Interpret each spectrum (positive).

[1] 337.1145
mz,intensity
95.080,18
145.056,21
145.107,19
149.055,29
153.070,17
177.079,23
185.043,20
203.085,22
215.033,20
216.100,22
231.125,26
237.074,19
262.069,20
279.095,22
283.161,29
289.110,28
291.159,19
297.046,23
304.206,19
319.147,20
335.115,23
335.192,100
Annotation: Neutral losses: CH4S to 289.110. Eluted at 3.2 min.

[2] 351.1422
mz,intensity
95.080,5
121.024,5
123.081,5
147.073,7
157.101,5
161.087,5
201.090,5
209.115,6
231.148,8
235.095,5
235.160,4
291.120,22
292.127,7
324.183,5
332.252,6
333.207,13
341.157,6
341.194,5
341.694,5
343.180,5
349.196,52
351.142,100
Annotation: Neutral losses: C2H4O2 to 291.120. Small ions: 157.101 C12H13+, 123.081 C8H11O+. Eluted at 3.3 min.

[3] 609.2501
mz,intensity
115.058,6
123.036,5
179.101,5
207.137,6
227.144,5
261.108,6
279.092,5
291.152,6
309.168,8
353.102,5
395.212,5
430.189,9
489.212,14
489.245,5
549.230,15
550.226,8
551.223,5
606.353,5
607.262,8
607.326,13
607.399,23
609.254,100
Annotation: Ion formula C28H42NaO13+; adduct and structure open. This scan alone may not settle the call. Eluted at 3.8 min.

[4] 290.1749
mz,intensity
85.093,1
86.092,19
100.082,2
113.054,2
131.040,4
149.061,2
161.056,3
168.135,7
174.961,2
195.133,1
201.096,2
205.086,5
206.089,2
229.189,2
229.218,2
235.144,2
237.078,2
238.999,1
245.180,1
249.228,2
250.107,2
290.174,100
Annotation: Ion formula C17H24NO3+; adduct and structure open. Eluted at 4.0 min.

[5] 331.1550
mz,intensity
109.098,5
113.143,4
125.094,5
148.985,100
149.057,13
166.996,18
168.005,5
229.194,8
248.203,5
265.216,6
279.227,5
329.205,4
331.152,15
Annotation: Formula candidates: C14H28NaO5S+ 0.10. Eluted at 4.0 min.

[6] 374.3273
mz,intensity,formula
111.112,5,
113.085,5,
132.959,6,
135.118,7,C10H15+
149.058,40,
150.060,13,
154.059,5,
193.120,5,C12H17O2+
203.102,7,
220.105,7,
225.117,9,
232.128,7,
254.128,11,
255.230,100,C16H31O2+
256.231,18,
257.234,7,
289.120,5,
320.169,13,
353.000,6,
358.306,7,
372.192,7,
374.325,81,C21H44NO4+ precursor
Annotation: Ion formula probably C21H44NO4+. This scan alone may not settle the call. (p = 0.88). Eluted at 4.4 min.

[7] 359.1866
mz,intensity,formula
111.071,5,
121.097,6,
125.128,6,
148.986,100,C2H6NaO4S+
163.074,12,C10H11O2+
164.073,5,
166.991,4,
171.130,5,
176.153,4,
177.093,5,C8H17O2S+
179.107,4,C11H15O2+
210.081,6,
221.219,6,
231.048,4,
299.253,5,
301.244,4,
323.030,5,
341.212,5,
341.270,10,
357.268,8,
359.190,20,
Annotation: Ion formula probably C16H32NaO5S+. This ion alone may not settle the call. (p = 0.53). Eluted at 4.5 min.

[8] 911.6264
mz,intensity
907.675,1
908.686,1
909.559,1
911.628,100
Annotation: Ion formula C45H92NaO16+; adduct and structure open. This ion alone may not settle the call. Eluted at 4.8 min.

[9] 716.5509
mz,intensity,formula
87.038,2,
89.055,8,
117.089,2,C6H13O2+
133.082,18,
177.111,9,C8H17O4+
197.226,3,C14H29+
221.138,5,C10H21O5+
241.251,3,C16H33O+
265.158,2,C19H21O+
266.165,2,
285.276,4,C18H37O2+
309.193,2,
329.305,5,C20H41O3+
459.276,2,C20H43O11+
503.308,6,C22H47O12+
655.497,9,C34H71O11+
656.507,2,
699.523,18,C36H75O12+
700.533,8,
702.530,2,
713.432,2,
716.552,100,C36H78NO12+ precursor
Annotation: Ion C36H78NO12+, likely [M+NH4]+ of C36H74O12; structure open. Class: Organooxygen compounds. (p = 0.92). Eluted at 5.2 min.
Chance of each structure for C36H74O12 [M+NH4]+: CCCCCCCCCCCCCCOCCOCCOCCOCCOCCOCCOCCOCCOCCOCCOCCO 0.45; something else 0.55

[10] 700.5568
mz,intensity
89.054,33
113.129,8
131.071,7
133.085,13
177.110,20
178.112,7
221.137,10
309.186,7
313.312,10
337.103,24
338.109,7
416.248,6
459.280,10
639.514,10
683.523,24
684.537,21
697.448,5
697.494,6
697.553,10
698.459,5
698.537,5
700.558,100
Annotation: Ion formula probably C36H78NO11+. Eluted at 5.6 min.

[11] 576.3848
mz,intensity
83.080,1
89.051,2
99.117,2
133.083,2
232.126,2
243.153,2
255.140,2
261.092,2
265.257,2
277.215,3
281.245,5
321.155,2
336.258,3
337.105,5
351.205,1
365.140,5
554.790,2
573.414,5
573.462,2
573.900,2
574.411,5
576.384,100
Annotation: Small ions: 99.117 C7H15+. Eluted at 5.9 min.

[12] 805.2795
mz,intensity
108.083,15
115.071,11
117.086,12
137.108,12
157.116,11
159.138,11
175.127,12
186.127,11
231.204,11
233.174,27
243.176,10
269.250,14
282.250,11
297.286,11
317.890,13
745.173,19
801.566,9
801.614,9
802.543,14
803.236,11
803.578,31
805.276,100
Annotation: Small ions: 137.108 C8H13N2+. Eluted at 6.2 min.

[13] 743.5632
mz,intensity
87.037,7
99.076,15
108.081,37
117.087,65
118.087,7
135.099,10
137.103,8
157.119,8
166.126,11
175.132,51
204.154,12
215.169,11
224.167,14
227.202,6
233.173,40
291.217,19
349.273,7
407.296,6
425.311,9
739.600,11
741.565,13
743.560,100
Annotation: Small ions: 118.087 C5H12NO2+, 108.081 C7H10N+. Eluted at 6.8 min.

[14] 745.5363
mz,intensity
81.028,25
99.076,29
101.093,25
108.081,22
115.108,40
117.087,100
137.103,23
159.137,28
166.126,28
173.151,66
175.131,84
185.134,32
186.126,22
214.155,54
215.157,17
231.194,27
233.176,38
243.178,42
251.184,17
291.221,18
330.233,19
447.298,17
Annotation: Small ions: 108.081 C7H10N+. Eluted at 7.1 min.

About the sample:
Sample origin: Homo sapiens
Acquired on: maXis
Clinical group: healthy
Material: skin
Project: DrugMetabolism
MassIVE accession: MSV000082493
